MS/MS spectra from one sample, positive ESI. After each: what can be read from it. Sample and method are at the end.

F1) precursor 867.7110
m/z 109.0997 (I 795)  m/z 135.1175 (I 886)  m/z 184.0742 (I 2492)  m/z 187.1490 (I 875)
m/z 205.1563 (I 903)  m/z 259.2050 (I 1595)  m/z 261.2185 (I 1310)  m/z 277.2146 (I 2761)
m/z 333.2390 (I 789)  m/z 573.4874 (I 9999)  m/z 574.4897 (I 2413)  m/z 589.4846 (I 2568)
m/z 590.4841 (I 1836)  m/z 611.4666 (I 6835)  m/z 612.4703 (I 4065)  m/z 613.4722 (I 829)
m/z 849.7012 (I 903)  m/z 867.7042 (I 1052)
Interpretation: Not annotated. Elutes at 603 s.

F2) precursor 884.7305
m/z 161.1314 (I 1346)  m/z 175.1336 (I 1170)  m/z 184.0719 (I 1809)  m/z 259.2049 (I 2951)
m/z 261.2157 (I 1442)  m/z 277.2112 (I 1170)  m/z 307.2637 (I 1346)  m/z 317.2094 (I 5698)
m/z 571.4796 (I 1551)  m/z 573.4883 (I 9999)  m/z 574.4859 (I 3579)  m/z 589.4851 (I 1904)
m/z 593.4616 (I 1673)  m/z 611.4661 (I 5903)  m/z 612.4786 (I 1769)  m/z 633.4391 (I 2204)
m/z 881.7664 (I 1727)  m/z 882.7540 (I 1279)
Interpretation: Small ions: 161.1314 C12H17+. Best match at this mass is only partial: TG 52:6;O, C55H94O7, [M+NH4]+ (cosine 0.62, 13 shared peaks). Elutes at 621 s.

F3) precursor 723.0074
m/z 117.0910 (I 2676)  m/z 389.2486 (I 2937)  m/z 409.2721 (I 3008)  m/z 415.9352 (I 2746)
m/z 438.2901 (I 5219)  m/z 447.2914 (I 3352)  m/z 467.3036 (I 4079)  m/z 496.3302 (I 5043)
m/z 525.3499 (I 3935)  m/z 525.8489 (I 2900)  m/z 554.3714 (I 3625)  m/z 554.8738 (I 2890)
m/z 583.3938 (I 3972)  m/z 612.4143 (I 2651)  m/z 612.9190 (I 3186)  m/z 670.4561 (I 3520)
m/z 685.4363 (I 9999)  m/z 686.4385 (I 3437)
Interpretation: Small ions: 117.0910 C6H13O2+. Elutes at 705 s.

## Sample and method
Source given for the study: food metagenome
MS platform: maXis
Material: food and beverage
Extract: ethanol
Method: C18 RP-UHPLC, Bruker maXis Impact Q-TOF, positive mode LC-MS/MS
Data set: Global Foodomics dataset 3500
